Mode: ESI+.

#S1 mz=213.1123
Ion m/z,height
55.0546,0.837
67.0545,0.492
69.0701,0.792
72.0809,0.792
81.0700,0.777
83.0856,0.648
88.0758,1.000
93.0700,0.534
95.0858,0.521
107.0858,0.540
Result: Neutral losses: C5H8O4 to 81.0700, C6H10O4 to 67.0545. Fragments with one fitting formula: 107.0858 C8H11+, 95.0858 C7H11+, 93.0700 C7H9+, 88.0758 C4H10NO+, 83.0856 C6H11+, 81.0700 C6H9+, 72.0809 C4H10N+, 69.0701 C5H9+, 67.0545 C5H7+, 55.0546 C4H7+. Elutes at 1.8 min.

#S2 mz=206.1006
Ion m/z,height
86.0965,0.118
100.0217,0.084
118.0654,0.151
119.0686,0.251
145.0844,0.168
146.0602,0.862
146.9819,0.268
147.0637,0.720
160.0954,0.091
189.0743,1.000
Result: Likely magnesium adduct ion: MgC8H17NO2Na+. Confidence 0.74. Elutes at 0.7 min.

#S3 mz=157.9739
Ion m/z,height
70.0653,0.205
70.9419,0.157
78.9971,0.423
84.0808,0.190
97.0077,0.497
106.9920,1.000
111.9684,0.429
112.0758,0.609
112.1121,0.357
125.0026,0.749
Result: Reads as inorganic or metal-containing ion. A better scan would help confirm this. Confidence 0.78. Elutes at 7.5 min.

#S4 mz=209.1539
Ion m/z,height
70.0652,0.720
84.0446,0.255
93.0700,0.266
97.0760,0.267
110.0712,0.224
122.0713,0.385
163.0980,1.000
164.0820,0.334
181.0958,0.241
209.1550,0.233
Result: Fragments with one fitting formula: 93.0700 C7H9+. Elutes at 5.2 min.

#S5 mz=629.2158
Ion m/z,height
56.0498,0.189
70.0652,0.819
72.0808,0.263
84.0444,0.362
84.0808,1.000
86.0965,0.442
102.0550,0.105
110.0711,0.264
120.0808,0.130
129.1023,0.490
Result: Fragments with one fitting formula: 129.1023 C6H13N2O+, 120.0808 C8H10N+, 110.0711 C5H8N3+, 102.0550 C4H8NO2+, 86.0965 C5H12N+, 84.0808 C5H10N+, 84.0444 C4H6NO+, 72.0808 C4H10N+, 70.0652 C4H8N+, 56.0498 C3H6N+. Candidate ion formulas, none certain: C22H37N4O17+ 0.17. Elutes at 6.1 min.

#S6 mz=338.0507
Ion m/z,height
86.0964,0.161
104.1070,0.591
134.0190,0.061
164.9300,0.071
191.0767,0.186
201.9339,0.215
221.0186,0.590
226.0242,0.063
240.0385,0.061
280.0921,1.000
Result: Fragments with one fitting formula: 104.1070 C5H14NO+, 86.0964 C5H12N+. Elutes at 0.3 min.

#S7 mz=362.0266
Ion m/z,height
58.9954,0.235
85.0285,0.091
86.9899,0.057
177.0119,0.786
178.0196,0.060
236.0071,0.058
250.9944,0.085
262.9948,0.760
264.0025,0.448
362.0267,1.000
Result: Ion formula probably C15H12N3O4S2+. Confidence 0.51. Elutes at 2.6 min.
Assigned peaks: 362.0267 C15H12N3O4S2+ (precursor) | 264.0025 C11H8N2O2S2+• | 262.9948 C11H7N2O2S2+ (loss of C4H5NO2) | 250.9944 C10H7N2O2S2+ (loss of C5H5NO2) | 177.0119 C8H5N2OS+ (loss of C7H7NO3S) | 86.9899 C3H3OS+ | 85.0285 C4H5O2+ | 58.9954 C2H3S+

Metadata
Sample origin: Mus musculus
Instrument: Q Exactive
Preparation in this study: Aqueous-organic mixed extraction of frozen tissue; reverse phase C8 LC, Q Exactive Plus, positive ESI, data-dependent MS2; sulfadimethoxine and sulfachloropyridazine internal standards.
Method: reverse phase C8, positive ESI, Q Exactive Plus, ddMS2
Setting: 2.5 cm from anus
Material: large intestine tissue
Time: 12 days post infection
Treatment: Trypanosoma cruzi infection
Health: Chagas disease
Title: Mice GIMap Large-Intestine Positive
Accession: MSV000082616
